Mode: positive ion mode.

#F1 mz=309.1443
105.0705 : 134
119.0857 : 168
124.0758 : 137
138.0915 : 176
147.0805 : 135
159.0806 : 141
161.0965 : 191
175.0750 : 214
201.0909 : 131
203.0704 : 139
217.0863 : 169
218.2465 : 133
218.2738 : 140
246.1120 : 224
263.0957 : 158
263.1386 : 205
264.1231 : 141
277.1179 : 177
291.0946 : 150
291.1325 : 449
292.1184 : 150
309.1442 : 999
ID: Ion formula probably C15H21N2O5+. Estimated probability 0.58. Retention time: 2.6 min.
Fragment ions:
105.0705 C8H9+
119.0857 C9H11+ loss of C6H10N2O5
124.0758 C7H10NO+ loss of C8H11NO4
138.0915 C8H12NO+ loss of C7H9NO4
147.0805 C10H11O+ loss of C5H10N2O4
159.0806 C11H11O+ loss of C4H10N2O4
161.0965 C11H13O+ loss of C4H8N2O4
175.0750 C11H11O2+ loss of C4H10N2O3
201.0909 C13H13O2+ loss of C2H8N2O3
203.0704 C12H11O3+ loss of C3H10N2O2
217.0863 C13H13O3+ loss of C2H8N2O2
264.1231 C14H18NO4+ loss of CH3NO
292.1184 C15H18NO5+ loss of NH3
309.1442 C15H21N2O5+ (precursor)

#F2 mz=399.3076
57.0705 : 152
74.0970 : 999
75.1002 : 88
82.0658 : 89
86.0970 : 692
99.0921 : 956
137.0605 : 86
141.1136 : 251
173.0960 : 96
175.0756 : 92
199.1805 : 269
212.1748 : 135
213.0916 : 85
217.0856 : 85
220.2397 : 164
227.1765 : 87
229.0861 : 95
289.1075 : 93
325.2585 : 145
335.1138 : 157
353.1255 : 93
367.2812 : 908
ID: Neutral losses: CH4O to 367.2812. Low-mass fragments fit 173.0960 C12H13O+, 141.1136 C6H13N4+, 99.0921 C5H11N2+, 86.0970 C5H12N+, 82.0658 C5H8N+, 74.0970 C4H12N+. Often a marker: 86.0970 (leucine or isoleucine immonium); isomers are possible. No confident formula. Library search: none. Retention time: 2.7 min.

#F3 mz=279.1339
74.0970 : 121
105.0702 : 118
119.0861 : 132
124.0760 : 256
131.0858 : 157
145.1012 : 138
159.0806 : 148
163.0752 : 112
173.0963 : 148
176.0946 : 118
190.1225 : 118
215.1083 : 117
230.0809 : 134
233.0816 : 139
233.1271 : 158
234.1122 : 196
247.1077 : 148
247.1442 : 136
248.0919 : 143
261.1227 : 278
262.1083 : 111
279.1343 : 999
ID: Ion formula probably C14H19N2O4+. Estimated probability 0.80. Retention time: 2.7 min.
Fragment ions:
74.0970 C4H12N+
105.0702 C8H9+ loss of C6H10N2O4
119.0861 C9H11+ loss of C5H8N2O4
124.0760 C7H10NO+ loss of C7H9NO3
131.0858 C10H11+ loss of C4H8N2O4
145.1012 C11H13+ loss of C3H6N2O4
159.0806 C11H11O+ loss of C3H8N2O3
163.0752 C10H11O2+ loss of C4H8N2O2
173.0963 C12H13O+ loss of C2H6N2O3
176.0946 C10H12N2O+•
190.1225 C12H16NO+ loss of C2H3NO3
230.0809 C13H12NO3+ loss of CH7NO
233.0816 C13H13O4+ loss of CH6N2
234.1122 C13H16NO3+ loss of CH3NO
247.1077 C13H15N2O3+ loss of CH4O
248.0919 C13H14NO4+ loss of CH5N
262.1083 C14H16NO4+ loss of NH3
279.1343 C14H19N2O4+ (precursor)

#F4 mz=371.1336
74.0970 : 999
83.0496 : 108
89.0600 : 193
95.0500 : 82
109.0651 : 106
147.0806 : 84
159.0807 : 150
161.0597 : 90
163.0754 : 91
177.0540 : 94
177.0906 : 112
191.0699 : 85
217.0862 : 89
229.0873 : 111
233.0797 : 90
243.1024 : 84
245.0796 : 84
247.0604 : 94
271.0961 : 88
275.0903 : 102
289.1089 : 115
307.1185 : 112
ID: C17H23O9+; most likely C17H22O9 as [M+H]+. No structure assigned. Retention time: 2.7 min.

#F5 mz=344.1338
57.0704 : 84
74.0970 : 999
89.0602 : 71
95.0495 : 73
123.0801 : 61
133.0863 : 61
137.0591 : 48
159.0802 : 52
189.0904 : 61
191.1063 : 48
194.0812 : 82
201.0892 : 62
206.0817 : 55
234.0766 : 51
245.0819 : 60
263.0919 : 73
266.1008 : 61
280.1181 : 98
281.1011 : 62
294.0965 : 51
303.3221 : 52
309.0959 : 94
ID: Ion formula probably C15H22NO8+. Estimated probability 0.69. Retention time: 2.7 min.
Fragment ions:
57.0704 C4H9+
74.0970 C4H12N+
89.0602 C4H9O2+
95.0495 C6H7O+
123.0801 C8H11O+
133.0863 C6H13O3+
137.0591 C8H9O2+
159.0802 C11H11O+ loss of C4H11NO7
191.1063 C12H15O2+ loss of C3H7NO6
194.0812 C10H12NO3+ loss of C5H10O5
206.0817 C11H12NO3+ loss of C4H10O5
234.0766 C12H12NO4+ loss of C3H10O4
245.0819 C14H13O4+ loss of CH9NO4
263.0919 C14H15O5+ loss of CH7NO3
280.1181 C14H18NO5+ loss of CH2O2 + H2O

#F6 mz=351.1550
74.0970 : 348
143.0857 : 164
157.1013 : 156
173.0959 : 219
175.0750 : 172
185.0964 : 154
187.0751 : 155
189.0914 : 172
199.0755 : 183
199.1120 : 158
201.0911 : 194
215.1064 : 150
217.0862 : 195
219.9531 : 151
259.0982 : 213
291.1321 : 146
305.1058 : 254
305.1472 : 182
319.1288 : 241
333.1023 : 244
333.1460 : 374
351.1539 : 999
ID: Ion formula probably C17H23N2O6+. A better scan would help confirm this. Estimated probability 0.82. Retention time: 2.7 min.
Fragment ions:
74.0970 C4H12N+
143.0857 C11H11+
157.1013 C12H13+ loss of C5H10N2O6
173.0959 C12H13O+ loss of C5H10N2O5
175.0750 C11H11O2+ loss of C6H12N2O4
185.0964 C13H13O+ loss of C4H10N2O5
187.0751 C12H11O2+ loss of C5H12N2O4
189.0914 C12H13O2+ loss of C5H10N2O4
199.0755 C13H11O2+ loss of C4H12N2O4
199.1120 C14H15O+ loss of C3H8N2O5
201.0911 C13H13O2+ loss of C4H10N2O4
215.1064 C14H15O2+ loss of C3H8N2O4
217.0862 C13H13O3+ loss of C4H10N2O3
319.1288 C16H19N2O5+ loss of CH4O
333.1460 C17H21N2O5+ loss of H2O
351.1539 C17H23N2O6+ (precursor)

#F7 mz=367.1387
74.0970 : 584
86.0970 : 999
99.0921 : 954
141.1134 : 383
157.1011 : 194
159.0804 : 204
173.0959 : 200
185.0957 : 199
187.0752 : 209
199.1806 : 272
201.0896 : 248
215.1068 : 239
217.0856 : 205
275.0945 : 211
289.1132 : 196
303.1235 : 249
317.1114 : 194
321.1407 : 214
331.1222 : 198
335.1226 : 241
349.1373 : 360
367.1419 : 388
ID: Neutral losses: CH2O2 + H2O to 303.1235, C6H12O6 to 187.0752. Low-mass fragments fit 159.0804 C11H11O+, 157.1011 C12H13+, 141.1134 C6H13N4+, 99.0921 C5H11N2+, 86.0970 C5H12N+, 74.0970 C4H12N+. Often a marker: 86.0970 (leucine or isoleucine immonium); isomers are possible. No confident formula. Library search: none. Retention time: 2.8 min.

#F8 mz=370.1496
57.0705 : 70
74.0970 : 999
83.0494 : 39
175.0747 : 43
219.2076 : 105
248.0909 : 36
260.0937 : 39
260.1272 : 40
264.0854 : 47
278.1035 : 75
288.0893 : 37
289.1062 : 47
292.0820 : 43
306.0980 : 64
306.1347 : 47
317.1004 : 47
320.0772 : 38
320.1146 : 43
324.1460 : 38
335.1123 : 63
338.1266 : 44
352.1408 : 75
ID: Ion formula probably C17H24NO8+. Estimated probability 0.81. Retention time: 2.8 min.
Fragment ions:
57.0705 C4H9+
74.0970 C4H12N+
278.1035 C14H16NO5+ loss of C3H8O3
292.0820 C14H14NO6+ loss of C3H10O2
306.0980 C15H16NO6+ loss of C2H8O2
306.1347 C16H20NO5+ loss of CH2O2 + H2O
320.1146 C16H18NO6+ loss of CH6O2
352.1408 C17H22NO7+ loss of H2O

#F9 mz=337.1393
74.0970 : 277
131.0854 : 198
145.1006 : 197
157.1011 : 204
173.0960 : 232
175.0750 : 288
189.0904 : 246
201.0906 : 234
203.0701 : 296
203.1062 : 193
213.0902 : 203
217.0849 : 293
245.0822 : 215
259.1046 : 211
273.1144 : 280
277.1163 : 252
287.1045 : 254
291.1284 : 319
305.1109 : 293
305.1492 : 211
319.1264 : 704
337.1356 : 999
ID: Low-mass fragments fit 173.0960 C12H13O+, 131.0854 C10H11+, 74.0970 C4H12N+. No confident formula. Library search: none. Retention time: 2.8 min.

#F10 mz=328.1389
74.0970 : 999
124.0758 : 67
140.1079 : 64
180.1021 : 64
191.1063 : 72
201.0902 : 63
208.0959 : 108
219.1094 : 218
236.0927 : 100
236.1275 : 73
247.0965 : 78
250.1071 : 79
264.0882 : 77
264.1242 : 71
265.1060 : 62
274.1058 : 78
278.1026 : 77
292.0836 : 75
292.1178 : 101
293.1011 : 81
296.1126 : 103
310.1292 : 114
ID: Ion formula probably C15H22NO7+. Estimated probability 0.83. Retention time: 2.8 min.
Fragment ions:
74.0970 C4H12N+
124.0758 C7H10NO+
140.1079 C8H14NO+ loss of C7H8O6
180.1021 C10H14NO2+ loss of C5H8O5
191.1063 C12H15O2+ loss of C3H7NO5
236.0927 C12H14NO4+ loss of C3H8O3
247.0965 C14H15O4+ loss of CH7NO3
250.1071 C13H16NO4+ loss of C2H6O3
264.0882 C13H14NO5+ loss of C2H8O2
264.1242 C14H18NO4+ loss of CH2O2 + H2O
278.1026 C14H16NO5+ loss of CH6O2
292.1178 C15H18NO5+ loss of 2 H2O
296.1126 C14H18NO6+ loss of CH4O
310.1292 C15H20NO6+ loss of H2O

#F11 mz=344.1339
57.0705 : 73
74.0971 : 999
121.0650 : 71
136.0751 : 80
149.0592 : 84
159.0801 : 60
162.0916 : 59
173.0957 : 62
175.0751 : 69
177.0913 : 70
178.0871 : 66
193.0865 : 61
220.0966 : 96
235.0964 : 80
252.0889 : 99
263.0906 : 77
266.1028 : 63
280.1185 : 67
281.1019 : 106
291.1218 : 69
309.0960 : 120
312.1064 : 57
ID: Ion formula probably C15H22NO8+. Estimated probability 0.89. Retention time: 2.8 min.
Fragment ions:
57.0705 C4H9+
74.0971 C4H12N+
121.0650 C8H9O+
136.0751 C8H10NO+
149.0592 C9H9O2+ loss of C6H13NO6
159.0801 C11H11O+ loss of C4H11NO7
162.0916 C10H12NO+ loss of C5H10O7
173.0957 C12H13O+ loss of C3H9NO7
175.0751 C11H11O2+ loss of C4H11NO6
177.0913 C11H13O2+ loss of C4H9NO6
178.0871 C10H12NO2+ loss of C5H10O6
193.0865 C11H13O3+ loss of C4H9NO5
220.0966 C12H14NO3+ loss of C3H8O5
235.0964 C13H15O4+ loss of C2H7NO4
266.1028 C13H16NO5+ loss of C2H6O3
280.1185 C14H18NO5+ loss of CH2O2 + H2O
281.1019 C14H17O6+ loss of CH5NO2

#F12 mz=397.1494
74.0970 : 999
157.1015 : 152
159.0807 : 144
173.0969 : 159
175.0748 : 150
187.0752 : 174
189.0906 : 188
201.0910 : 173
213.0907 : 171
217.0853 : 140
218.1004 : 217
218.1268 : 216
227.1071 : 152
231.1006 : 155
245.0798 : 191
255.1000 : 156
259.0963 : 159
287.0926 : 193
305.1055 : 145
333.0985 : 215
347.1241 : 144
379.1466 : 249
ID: C19H25O9+; most likely C19H24O9 as [M+H]+. No structure assigned. Estimated probability 0.94. Retention time: 2.9 min.
Fragment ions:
157.1015 C12H13+
159.0807 C11H11O+
173.0969 C12H13O+
175.0748 C11H11O2+
187.0752 C12H11O2+
189.0906 C12H13O2+
201.0910 C13H13O2+ loss of C6H12O7
213.0907 C14H13O2+ loss of C5H12O7
227.1071 C15H15O2+ loss of C4H10O7
259.0963 C15H15O4+ loss of C4H10O5
287.0926 C16H15O5+ loss of C3H10O4
333.0985 C17H17O7+ loss of C2H8O2

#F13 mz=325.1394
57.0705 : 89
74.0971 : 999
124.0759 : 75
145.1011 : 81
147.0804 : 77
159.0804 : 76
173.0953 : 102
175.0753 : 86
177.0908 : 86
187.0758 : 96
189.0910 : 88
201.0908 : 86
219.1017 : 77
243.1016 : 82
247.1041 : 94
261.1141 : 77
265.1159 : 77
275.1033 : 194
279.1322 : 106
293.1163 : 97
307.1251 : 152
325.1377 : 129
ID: Ion formula probably C15H21N2O6+. A better scan would help confirm this. Estimated probability 0.71. Retention time: 2.9 min.
Fragment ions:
57.0705 C4H9+
74.0971 C4H12N+
124.0759 C7H10NO+
145.1011 C11H13+ loss of C4H8N2O6
147.0804 C10H11O+ loss of C5H10N2O5
159.0804 C11H11O+ loss of C4H10N2O5
175.0753 C11H11O2+ loss of C4H10N2O4
177.0908 C11H13O2+ loss of C4H8N2O4
187.0758 C12H11O2+ loss of C3H10N2O4
189.0910 C12H13O2+ loss of C3H8N2O4
201.0908 C13H13O2+ loss of C2H8N2O4
219.1017 C13H15O3+ loss of C2H6N2O3
275.1033 C14H15N2O4+ loss of CH6O2
325.1377 C15H21N2O6+ (precursor)

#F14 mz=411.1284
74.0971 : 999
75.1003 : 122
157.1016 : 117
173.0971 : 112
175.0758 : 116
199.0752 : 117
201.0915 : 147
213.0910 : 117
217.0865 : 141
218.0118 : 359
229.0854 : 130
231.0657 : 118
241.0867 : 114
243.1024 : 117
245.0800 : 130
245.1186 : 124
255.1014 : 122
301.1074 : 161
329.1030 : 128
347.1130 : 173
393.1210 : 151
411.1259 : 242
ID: Ion formula probably C19H23O10+. Estimated probability 0.60. Retention time: 2.9 min.
Fragment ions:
157.1016 C12H13+
173.0971 C12H13O+
175.0758 C11H11O2+
199.0752 C13H11O2+
201.0915 C13H13O2+
213.0910 C14H13O2+ loss of C5H10O8
217.0865 C13H13O3+ loss of C6H10O7
231.0657 C13H11O4+ loss of C6H12O6
241.0867 C15H13O3+ loss of C4H10O7
243.1024 C15H15O3+ loss of C4H8O7
245.1186 C15H17O3+ loss of C4H6O7
255.1014 C16H15O3+ loss of C3H8O7
301.1074 C17H17O5+ loss of C2H6O5
329.1030 C18H17O6+ loss of CH6O4
347.1130 C18H19O7+ loss of CH2O2 + H2O
411.1259 C19H23O10+ (precursor)

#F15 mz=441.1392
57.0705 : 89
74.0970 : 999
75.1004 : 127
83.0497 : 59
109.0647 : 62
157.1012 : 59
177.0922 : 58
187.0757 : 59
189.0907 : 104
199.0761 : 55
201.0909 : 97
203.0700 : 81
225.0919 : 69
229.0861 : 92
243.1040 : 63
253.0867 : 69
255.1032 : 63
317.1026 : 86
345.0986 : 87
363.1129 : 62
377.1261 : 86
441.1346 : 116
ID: Low-mass fragments fit 157.1012 C12H13+, 109.0647 C7H9O+, 83.0497 C5H7O+, 74.0970 C4H12N+. No confident formula. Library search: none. Retention time: 2.9 min.

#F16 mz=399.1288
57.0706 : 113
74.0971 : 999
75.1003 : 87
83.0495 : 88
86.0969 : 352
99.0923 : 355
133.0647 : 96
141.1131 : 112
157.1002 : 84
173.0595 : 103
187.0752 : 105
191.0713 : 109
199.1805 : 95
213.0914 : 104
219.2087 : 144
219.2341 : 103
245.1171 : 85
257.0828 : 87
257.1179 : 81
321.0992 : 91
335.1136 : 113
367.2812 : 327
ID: Neutral losses: CH2O2 + H2O to 335.1136. Low-mass fragments fit 133.0647 C9H9O+, 99.0923 C5H11N2+, 86.0969 C5H12N+, 83.0495 C5H7O+, 74.0971 C4H12N+. Often a marker: 86.0969 (leucine or isoleucine immonium); isomers are possible. No confident formula. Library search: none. Retention time: 3.0 min.

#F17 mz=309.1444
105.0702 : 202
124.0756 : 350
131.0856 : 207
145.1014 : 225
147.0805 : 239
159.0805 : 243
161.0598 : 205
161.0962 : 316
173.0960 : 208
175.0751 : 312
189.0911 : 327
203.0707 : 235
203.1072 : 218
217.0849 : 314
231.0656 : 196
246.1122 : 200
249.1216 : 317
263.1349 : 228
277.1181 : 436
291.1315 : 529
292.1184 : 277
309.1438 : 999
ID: Ion formula probably C15H21N2O5+. Estimated probability 0.70. Retention time: 3.1 min.
Fragment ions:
105.0702 C8H9+
124.0756 C7H10NO+ loss of C8H11NO4
131.0856 C10H11+ loss of C5H10N2O5
145.1014 C11H13+ loss of C4H8N2O5
147.0805 C10H11O+ loss of C5H10N2O4
159.0805 C11H11O+ loss of C4H10N2O4
161.0598 C10H9O2+ loss of C5H12N2O3
161.0962 C11H13O+ loss of C4H8N2O4
173.0960 C12H13O+ loss of C3H8N2O4
175.0751 C11H11O2+ loss of C4H10N2O3
189.0911 C12H13O2+ loss of C3H8N2O3
203.0707 C12H11O3+ loss of C3H10N2O2
203.1072 C13H15O2+ loss of C2H6N2O3
231.0656 C13H11O4+ loss of C2H10N2O
246.1122 C14H16NO3+ loss of CH5NO2
277.1181 C14H17N2O4+ loss of CH4O
292.1184 C15H18NO5+ loss of NH3
309.1438 C15H21N2O5+ (precursor)

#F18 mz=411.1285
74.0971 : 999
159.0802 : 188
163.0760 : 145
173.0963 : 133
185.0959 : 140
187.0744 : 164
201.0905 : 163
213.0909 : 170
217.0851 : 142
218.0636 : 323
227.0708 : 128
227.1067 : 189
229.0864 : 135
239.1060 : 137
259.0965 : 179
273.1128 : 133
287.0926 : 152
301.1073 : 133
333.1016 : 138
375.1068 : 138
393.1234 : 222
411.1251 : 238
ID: Ion formula probably C19H23O10+. A better scan would help confirm this. Estimated probability 0.82. Retention time: 3.1 min.
Fragment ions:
159.0802 C11H11O+
163.0760 C10H11O2+
173.0963 C12H13O+
185.0959 C13H13O+
201.0905 C13H13O2+
213.0909 C14H13O2+ loss of C5H10O8
227.0708 C14H11O3+ loss of C5H12O7
227.1067 C15H15O2+ loss of C4H8O8
229.0864 C14H13O3+ loss of C5H10O7
259.0965 C15H15O4+ loss of C4H8O6
273.1128 C16H17O4+ loss of C3H6O6
287.0926 C16H15O5+ loss of C3H8O5
301.1073 C17H17O5+ loss of C2H6O5
411.1251 C19H23O10+ (precursor)

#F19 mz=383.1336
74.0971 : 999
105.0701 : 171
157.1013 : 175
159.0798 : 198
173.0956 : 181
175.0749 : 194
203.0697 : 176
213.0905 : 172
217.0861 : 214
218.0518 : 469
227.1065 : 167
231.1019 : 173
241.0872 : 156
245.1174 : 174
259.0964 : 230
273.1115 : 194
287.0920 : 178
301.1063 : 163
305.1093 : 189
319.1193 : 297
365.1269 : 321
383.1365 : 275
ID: C18H23O9+; most likely C18H22O9 as [M+H]+. No structure assigned. Estimated probability 0.91. Retention time: 3.1 min.
Fragment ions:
105.0701 C8H9+
157.1013 C12H13+
159.0798 C11H11O+
173.0956 C12H13O+
175.0749 C11H11O2+
217.0861 C13H13O3+ loss of C5H10O6
227.1065 C15H15O2+ loss of C3H8O7
231.1019 C14H15O3+ loss of C4H8O6
241.0872 C15H13O3+ loss of C3H10O6
245.1174 C15H17O3+ loss of C3H6O6
259.0964 C15H15O4+ loss of C3H8O5
287.0920 C16H15O5+ loss of C2H8O4
319.1193 C17H19O6+ loss of CH2O2 + H2O
383.1365 C18H23O9+ (precursor)

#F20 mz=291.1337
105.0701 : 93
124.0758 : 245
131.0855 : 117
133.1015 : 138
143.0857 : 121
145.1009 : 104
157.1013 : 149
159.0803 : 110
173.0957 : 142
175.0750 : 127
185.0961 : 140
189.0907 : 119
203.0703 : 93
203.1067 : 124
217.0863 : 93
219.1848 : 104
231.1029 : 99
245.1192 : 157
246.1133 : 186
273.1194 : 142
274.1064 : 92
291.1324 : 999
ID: Neutral losses: CH3NO to 246.1133. Low-mass fragments fit 157.1013 C12H13+, 143.0857 C11H11+, 133.1015 C10H13+, 131.0855 C10H11+, 124.0758 C7H10NO+, 105.0701 C8H9+. No confident formula. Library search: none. Retention time: 3.1 min.

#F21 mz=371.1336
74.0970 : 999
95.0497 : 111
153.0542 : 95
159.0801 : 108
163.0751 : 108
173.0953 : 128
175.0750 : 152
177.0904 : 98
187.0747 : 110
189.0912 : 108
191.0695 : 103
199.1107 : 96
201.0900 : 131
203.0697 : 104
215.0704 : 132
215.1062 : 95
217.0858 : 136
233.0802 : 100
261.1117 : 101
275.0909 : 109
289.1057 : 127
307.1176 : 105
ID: Ion formula probably C17H23O9+. Retention time: 3.2 min.

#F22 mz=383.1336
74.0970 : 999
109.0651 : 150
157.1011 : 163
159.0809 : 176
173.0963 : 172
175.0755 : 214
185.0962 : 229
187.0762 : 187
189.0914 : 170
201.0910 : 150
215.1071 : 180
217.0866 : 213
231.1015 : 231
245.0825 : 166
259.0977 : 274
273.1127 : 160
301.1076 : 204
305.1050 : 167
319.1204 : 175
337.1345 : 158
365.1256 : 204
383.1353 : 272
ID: C18H23O9+; most likely C18H22O9 as [M+H]+. No structure assigned. Estimated probability 0.93. Retention time: 3.2 min.
Fragment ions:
109.0651 C7H9O+
157.1011 C12H13+
159.0809 C11H11O+
173.0963 C12H13O+
175.0755 C11H11O2+
185.0962 C13H13O+ loss of C5H10O8
187.0762 C12H11O2+ loss of C6H12O7
189.0914 C12H13O2+ loss of C6H10O7
201.0910 C13H13O2+ loss of C5H10O7
215.1071 C14H15O2+ loss of C4H8O7
217.0866 C13H13O3+ loss of C5H10O6
231.1015 C14H15O3+ loss of C4H8O6
259.0977 C15H15O4+ loss of C3H8O5
273.1127 C16H17O4+ loss of C2H6O5
301.1076 C17H17O5+ loss of CH6O4
383.1353 C18H23O9+ (precursor)

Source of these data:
Source given for the study: environmental samples
Instrument: Q Exactive
Method: LC-MS/MS positive mode, Q Exactive
Data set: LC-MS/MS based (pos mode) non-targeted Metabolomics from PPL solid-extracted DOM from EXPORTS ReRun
